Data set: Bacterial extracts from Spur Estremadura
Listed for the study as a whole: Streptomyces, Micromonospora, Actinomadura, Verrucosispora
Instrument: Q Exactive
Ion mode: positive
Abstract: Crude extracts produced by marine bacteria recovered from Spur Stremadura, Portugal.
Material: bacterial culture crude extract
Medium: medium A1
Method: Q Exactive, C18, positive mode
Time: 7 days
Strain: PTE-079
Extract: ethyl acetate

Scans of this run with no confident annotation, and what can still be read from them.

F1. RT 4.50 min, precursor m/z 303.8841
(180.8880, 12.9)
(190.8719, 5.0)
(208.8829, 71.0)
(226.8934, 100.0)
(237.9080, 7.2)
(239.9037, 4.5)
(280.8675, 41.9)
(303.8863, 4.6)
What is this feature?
Likely inorganic or metal-containing ion. (p = 0.80)

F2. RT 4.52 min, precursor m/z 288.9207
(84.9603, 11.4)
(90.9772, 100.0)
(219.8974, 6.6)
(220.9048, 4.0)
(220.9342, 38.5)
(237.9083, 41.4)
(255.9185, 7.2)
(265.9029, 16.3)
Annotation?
Likely inorganic or metal-containing ion. (p = 0.80)

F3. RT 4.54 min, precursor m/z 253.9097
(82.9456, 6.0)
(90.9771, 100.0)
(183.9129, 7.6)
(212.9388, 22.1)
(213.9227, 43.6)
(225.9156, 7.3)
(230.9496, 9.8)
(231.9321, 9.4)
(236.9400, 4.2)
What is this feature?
Likely inorganic or metal-containing ion. (p = 0.80)

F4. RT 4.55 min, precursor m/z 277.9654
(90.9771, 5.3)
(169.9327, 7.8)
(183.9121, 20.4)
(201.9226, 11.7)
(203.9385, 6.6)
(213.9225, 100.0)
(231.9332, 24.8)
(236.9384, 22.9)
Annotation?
Likely inorganic or metal-containing ion. (p = 0.80)

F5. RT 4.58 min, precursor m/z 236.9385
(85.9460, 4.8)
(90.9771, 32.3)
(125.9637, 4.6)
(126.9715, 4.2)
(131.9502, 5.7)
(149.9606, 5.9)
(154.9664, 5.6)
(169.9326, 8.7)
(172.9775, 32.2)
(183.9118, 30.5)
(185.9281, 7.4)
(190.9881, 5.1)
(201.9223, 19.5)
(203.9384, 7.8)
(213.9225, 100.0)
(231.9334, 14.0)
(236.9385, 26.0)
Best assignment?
Likely inorganic or metal-containing ion. (p = 0.80)

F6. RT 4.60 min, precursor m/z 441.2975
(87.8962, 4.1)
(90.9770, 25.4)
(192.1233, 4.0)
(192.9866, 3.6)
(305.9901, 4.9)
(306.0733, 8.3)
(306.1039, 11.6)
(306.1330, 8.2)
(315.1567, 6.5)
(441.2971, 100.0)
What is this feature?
Ion formula probably C26H42NaO4+. A better scan would help confirm this.

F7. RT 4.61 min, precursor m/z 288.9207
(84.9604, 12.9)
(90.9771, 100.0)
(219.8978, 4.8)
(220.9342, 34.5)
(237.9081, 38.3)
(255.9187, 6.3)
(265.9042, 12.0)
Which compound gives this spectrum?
Likely inorganic or metal-containing ion. (p = 0.80)

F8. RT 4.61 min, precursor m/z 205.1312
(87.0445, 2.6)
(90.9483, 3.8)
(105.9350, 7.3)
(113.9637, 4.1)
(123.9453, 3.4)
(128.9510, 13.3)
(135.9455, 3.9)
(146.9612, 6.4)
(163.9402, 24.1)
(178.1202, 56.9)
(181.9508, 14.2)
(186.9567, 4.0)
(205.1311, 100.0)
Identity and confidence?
Likely inorganic or metal-containing ion. (p = 0.80)

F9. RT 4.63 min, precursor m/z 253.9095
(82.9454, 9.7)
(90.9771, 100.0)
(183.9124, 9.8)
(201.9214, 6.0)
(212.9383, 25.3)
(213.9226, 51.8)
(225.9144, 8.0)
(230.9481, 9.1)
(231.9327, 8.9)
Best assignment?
Likely inorganic or metal-containing ion. (p = 0.80)

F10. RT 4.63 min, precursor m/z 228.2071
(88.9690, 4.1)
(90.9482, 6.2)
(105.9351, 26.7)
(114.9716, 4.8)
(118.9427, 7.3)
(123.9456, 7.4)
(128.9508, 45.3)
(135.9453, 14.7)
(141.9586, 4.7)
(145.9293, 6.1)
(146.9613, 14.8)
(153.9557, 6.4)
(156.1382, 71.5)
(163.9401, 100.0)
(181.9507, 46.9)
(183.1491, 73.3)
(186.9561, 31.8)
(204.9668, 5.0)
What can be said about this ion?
Likely inorganic or metal-containing ion. (p = 0.80)

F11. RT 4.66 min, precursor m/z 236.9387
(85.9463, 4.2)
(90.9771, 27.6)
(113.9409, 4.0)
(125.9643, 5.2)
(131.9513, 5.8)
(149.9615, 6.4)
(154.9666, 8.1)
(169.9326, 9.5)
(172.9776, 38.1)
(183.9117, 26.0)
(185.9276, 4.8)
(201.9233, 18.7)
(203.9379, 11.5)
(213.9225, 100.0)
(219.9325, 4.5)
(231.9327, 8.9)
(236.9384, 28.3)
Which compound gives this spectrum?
Likely inorganic or metal-containing ion. (p = 0.80)

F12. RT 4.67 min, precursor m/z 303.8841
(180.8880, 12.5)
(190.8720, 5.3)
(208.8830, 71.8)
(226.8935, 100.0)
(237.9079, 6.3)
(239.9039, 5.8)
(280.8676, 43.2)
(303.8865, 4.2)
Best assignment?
Likely inorganic or metal-containing ion. (p = 0.80)

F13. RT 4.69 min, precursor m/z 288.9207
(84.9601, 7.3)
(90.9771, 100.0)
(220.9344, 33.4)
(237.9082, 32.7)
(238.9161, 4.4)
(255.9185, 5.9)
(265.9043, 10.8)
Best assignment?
Likely inorganic or metal-containing ion. (p = 0.80)

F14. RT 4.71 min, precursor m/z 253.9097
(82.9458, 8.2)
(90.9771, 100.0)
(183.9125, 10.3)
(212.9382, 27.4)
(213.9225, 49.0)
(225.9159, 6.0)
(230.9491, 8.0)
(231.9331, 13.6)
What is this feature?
Likely inorganic or metal-containing ion. (p = 0.80)

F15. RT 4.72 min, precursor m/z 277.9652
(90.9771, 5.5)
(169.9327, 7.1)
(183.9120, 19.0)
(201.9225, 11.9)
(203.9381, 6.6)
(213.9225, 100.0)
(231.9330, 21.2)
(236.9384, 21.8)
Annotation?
Likely inorganic or metal-containing ion. (p = 0.80)

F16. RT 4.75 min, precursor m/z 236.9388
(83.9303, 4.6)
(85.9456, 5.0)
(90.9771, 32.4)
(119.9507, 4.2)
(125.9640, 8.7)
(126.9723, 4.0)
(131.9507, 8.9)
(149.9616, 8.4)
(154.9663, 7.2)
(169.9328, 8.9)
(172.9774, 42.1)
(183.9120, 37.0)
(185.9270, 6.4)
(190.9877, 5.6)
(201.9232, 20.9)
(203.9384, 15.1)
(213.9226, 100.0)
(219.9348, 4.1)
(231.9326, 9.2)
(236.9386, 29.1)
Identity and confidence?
Likely inorganic or metal-containing ion. (p = 0.80)

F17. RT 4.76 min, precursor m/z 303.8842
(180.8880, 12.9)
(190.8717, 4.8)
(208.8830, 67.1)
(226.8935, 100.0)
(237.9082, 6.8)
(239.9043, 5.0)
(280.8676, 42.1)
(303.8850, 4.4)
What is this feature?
Likely inorganic or metal-containing ion. (p = 0.80)

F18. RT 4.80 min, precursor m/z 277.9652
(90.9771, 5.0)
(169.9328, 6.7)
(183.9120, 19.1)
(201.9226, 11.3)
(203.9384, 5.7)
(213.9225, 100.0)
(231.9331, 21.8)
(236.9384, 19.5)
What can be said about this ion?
Likely inorganic or metal-containing ion. (p = 0.80)

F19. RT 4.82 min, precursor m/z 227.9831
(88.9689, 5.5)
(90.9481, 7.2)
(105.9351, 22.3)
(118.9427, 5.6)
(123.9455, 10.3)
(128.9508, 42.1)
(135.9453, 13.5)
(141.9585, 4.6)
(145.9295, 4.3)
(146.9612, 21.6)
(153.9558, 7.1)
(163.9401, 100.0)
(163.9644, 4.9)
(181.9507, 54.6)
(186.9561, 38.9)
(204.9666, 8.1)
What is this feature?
Likely inorganic or metal-containing ion. (p = 0.80)
